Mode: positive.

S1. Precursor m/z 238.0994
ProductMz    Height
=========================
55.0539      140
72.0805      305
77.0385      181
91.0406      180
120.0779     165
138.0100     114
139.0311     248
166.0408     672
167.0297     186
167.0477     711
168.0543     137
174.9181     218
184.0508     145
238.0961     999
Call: Small ions: 77.0385 C6H5+, 72.0805 C4H10N+, 55.0539 C4H7+. No confident formula. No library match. Eluted at 5.8 min.

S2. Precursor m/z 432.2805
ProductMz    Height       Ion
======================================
45.0343      689          C2H5O+
87.0418      33
89.0597      999          C4H9O2+
115.0857     41
131.0698     59           C6H11O3+
133.0850     861          C6H13O3+
134.0892     34
177.1097     180
208.1117     26
221.1366     113
239.1158     35
311.8026     44
371.2269     63           C16H35O9+ loss of C2H7NO
415.2526     178          C18H39O10+ loss of NH3
Call: Tentative composition C18H42NO10+. Another ion of the same compound would help confirm this. Eluted at 5.8 min.

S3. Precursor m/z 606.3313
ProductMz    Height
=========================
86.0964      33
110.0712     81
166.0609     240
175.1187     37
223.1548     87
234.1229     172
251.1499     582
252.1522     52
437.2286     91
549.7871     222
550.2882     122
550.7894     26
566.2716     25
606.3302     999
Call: Small ions: 110.0712 C5H8N3+, 86.0964 C5H12N+. No confident formula. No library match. Eluted at 6.0 min.

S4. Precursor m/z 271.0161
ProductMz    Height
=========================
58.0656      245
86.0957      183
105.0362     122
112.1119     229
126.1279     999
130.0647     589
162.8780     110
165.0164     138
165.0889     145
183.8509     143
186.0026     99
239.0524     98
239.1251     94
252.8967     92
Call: Small ions: 58.0656 C3H8N+. No confident formula. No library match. Eluted at 6.1 min.

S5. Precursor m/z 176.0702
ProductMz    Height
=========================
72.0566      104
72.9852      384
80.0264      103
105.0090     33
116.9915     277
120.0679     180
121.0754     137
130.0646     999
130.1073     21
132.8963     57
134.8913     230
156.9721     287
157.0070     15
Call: C10H10NO2+; most likely C10H9NO2 as [M+H]+. No structure assigned. Some main peaks are unassigned, so the spectrum may be mixed. Eluted at 6.2 min.

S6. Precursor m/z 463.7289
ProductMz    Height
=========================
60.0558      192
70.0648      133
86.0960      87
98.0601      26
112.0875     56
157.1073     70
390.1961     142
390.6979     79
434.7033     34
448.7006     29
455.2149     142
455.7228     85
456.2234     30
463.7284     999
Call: Small ions: 98.0601 C5H8NO+, 86.0960 C5H12N+, 70.0648 C4H8N+. Possible markers: 86.0960 (leucine or isoleucine immonium), 70.0648 (proline immonium). No confident formula. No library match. Eluted at 6.2 min.

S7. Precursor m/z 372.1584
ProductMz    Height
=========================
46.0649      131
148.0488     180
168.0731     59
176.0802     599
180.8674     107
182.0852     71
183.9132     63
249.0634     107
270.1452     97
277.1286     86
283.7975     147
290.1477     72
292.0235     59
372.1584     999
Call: Ion formula C19H23ClN5O+; adduct and structure open. Eluted at 6.2 min.

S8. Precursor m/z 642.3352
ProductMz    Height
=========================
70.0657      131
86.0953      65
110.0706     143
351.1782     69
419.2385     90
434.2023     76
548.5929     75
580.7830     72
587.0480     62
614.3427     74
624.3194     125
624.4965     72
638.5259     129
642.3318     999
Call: Small ions: 110.0706 C5H8N3+, 70.0657 C4H8N+. Possible markers: 110.0706 (histidine immonium), 70.0657 (proline immonium). No confident formula. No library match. Eluted at 6.3 min.

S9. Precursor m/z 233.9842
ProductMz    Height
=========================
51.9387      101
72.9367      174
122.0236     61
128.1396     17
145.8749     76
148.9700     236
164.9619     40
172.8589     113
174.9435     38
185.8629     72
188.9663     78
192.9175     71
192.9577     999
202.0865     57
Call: Reads as inorganic or metal-containing ion. Eluted at 6.3 min.

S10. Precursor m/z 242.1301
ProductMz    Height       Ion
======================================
56.0483      70
57.0698      164          C4H9+
72.9374      107
116.0562     82
151.0253     26
152.8730     22
152.9588     28
154.0763     75
167.8550     15
168.0569     999          C9H11ClN+ loss of C4H10O
168.1056     15
168.8613     24
168.9887     48
197.0661     11
Call: Tentatively threo-Dihydrobupropion, CC(NC(C)(C)C)C(O)c1cccc(Cl)c1 (C13H20ClNO, [M+H]+). Eluted at 6.4 min.
Candidates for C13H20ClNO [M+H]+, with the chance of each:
threo-Dihydrobupropion, CC(NC(C)(C)C)C(O)c1cccc(Cl)c1 (55%)
2-(tert-butylamino)-1-(4-chlorophenyl)propan-1-ol, CC(NC(C)(C)C)C(O)c1ccc(Cl)cc1 (4%)
other (41%)

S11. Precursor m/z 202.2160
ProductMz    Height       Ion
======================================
40.9707      78
57.0698      57           C4H9+
58.0661      110
115.9643     85
119.0840     90
127.8637     72
128.8710     142
142.0761     100
142.1597     999          C9H20N+ loss of C3H8O
146.1532     71           C8H20NO+ loss of C4H8
156.8372     60
157.0988     88
169.8658     59
187.0804     67
Call: Tentative composition C12H28NO+. Eluted at 6.4 min.

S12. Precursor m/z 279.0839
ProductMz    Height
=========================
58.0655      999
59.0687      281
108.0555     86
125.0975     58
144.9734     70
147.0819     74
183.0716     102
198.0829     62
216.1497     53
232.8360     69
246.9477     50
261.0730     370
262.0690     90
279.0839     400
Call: Precursor loses H2O to 261.0730. Small ions: 108.0555 C5H6N3+, 58.0655 C3H8N+. No confident formula. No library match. Eluted at 6.5 min.

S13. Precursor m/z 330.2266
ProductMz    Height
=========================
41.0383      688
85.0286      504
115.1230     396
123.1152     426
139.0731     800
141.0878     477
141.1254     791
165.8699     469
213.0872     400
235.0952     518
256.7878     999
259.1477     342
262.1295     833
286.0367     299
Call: Small ions: 115.1230 C6H15N2+, 85.0286 C4H5O2+, 41.0383 C3H5+. No confident formula. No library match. Eluted at 6.6 min.

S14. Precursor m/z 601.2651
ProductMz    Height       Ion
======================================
70.0651      109          C4H8N+
86.0958      93           C5H12N+
175.1151     57
245.1202     58
255.1136     138          C15H15N2O2+
286.1221     51           C20H16NO+
300.1474     202          C17H20N2O3+•
301.1170     718          C16H17N2O4+
301.1526     448          C14H23NO6+•
302.1226     78
302.1525     90           C21H20NO+
347.1356     74
411.1527     191          C22H23N2O6+
601.2649     999          C33H37N4O7+ precursor
Call: C33H37N4O7+; most likely C33H36N4O7 as [M+H]+. No structure assigned. Eluted at 6.6 min.

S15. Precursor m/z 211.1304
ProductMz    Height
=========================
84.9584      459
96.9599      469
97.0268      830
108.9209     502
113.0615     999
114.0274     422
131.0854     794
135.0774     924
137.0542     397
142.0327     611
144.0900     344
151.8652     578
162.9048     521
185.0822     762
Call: No confident formula. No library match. Eluted at 6.7 min.

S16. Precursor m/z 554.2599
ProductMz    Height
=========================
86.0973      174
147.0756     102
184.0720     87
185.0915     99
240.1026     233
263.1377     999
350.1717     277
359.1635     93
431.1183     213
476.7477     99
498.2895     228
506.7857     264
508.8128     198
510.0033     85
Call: Small ions: 147.0756 C5H11N2O3+. No confident formula. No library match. Eluted at 6.7 min.

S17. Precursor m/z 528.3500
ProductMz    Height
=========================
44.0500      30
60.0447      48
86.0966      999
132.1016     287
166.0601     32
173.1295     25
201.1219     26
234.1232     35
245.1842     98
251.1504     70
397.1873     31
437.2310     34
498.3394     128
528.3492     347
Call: Precursor loses CH2O to 498.3394. Small ions: 132.1016 C6H14NO2+, 86.0966 C5H12N+. Possible markers: 86.0966 (leucine or isoleucine immonium). No confident formula. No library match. Eluted at 6.7 min.

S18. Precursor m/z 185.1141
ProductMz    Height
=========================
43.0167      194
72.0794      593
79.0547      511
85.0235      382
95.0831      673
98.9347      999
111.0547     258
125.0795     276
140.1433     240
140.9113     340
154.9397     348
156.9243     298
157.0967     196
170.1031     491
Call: Tentative composition C8H18NaO3+. Another ion of the same compound would help confirm this. Some main peaks are unassigned, so the spectrum may be mixed. Eluted at 6.8 min.

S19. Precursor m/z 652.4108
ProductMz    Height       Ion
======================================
45.0345      769
73.0264      109
89.0600      855          C4H9O2+
133.0853     637          C6H13O3+
167.0785     101
177.1109     211          C8H17O4+
221.1360     171
265.1624     212
390.8241     114
556.7599     211
591.3436     89
635.3817     999          C28H59O15+ loss of NH3
636.3698     119
652.4123     669          C28H62NO15+ precursor
Call: Likely HO-PEG14-OH, OCCOCCOCCOCCOCCOCCOCCOCCOCCOCCOCCOCCOCCOCCO (C28H58O15, [M+NH4]+). Eluted at 6.9 min.
Candidates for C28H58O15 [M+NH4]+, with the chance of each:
HO-PEG14-OH, OCCOCCOCCOCCOCCOCCOCCOCCOCCOCCOCCOCCOCCOCCO (85%)
other (15%)

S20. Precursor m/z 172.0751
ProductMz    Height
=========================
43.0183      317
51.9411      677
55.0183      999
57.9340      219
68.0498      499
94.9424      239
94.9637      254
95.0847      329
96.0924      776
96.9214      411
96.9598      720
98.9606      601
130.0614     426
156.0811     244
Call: Small ions: 156.0811 C11H10N+, 95.0847 C7H11+, 68.0498 C4H6N+, 55.0183 C3H3O+, 43.0183 C2H3O+. No confident formula. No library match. Eluted at 6.9 min.

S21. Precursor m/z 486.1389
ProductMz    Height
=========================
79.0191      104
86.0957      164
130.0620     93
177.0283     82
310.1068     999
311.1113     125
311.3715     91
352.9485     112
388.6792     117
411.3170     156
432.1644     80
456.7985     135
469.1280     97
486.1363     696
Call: Precursor loses C6H8O6 to 310.1068. Small ions: 86.0957 C5H12N+. Possible markers: 86.0957 (leucine or isoleucine immonium). No confident formula. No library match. Eluted at 6.9 min.

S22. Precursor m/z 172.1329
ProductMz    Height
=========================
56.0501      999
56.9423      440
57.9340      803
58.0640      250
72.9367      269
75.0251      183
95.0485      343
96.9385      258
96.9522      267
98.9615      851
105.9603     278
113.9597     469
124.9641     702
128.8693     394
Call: C9H18NO2+; most likely C9H17NO2 as [M+H]+. No structure assigned. Some main peaks are unassigned, so the spectrum may be mixed. Eluted at 7.1 min.

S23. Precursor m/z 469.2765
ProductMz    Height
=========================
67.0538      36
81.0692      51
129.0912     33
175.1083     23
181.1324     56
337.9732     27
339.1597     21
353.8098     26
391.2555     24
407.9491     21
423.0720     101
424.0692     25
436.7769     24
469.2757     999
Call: Small ions: 129.0912 C7H13O2+, 81.0692 C6H9+, 67.0538 C5H7+. No confident formula. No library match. Eluted at 7.2 min.

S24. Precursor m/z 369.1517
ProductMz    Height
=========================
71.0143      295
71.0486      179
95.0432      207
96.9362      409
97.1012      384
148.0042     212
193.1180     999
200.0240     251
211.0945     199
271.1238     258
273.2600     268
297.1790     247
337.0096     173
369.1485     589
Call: Small ions: 97.1012 C7H13+. No confident formula. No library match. Eluted at 7.3 min.

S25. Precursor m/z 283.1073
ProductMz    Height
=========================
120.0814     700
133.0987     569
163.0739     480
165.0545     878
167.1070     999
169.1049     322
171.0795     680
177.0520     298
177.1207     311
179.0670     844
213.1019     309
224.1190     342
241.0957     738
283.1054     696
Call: Precursor loses C2H2O to 241.0957. Small ions: 167.1070 C10H15O2+, 120.0814 C8H10N+. Possible markers: 120.0814 (phenylalanine immonium). No confident formula. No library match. Eluted at 7.3 min.

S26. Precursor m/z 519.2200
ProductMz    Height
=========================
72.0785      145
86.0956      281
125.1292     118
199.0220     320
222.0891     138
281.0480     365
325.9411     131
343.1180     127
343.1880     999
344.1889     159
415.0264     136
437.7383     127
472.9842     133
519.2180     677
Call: Precursor loses C6H8O6 to 343.1880. Small ions: 86.0956 C5H12N+. Possible markers: 86.0956 (leucine or isoleucine immonium). No confident formula. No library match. Eluted at 7.4 min.

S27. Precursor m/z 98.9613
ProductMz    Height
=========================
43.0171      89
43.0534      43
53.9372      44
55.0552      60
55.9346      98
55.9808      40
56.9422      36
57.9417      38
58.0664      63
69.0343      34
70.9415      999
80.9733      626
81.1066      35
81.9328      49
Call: Reads as inorganic or metal-containing ion. Eluted at 7.4 min.

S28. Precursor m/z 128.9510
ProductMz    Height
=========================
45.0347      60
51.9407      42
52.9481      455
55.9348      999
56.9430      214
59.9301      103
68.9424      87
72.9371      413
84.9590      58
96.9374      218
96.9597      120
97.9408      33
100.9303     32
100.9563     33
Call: Reads as inorganic or metal-containing ion. Eluted at 7.5 min.

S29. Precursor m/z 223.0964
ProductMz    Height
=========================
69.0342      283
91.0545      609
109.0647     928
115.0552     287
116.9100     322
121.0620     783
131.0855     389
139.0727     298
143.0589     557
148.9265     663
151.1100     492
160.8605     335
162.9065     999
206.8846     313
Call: C12H15O4+; most likely C12H14O4 as [M+H]+. No structure assigned. Some main peaks are unassigned, so the spectrum may be mixed. Eluted at 7.5 min.

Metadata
Organism or sample type: Homo sapiens
MS platform: 6545 Q-TOF LC/MS
Run details: method: reversed-phase LC; dose: 5 uL injection
Project: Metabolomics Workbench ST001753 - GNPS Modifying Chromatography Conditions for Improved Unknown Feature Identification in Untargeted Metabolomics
Tags: GNPS
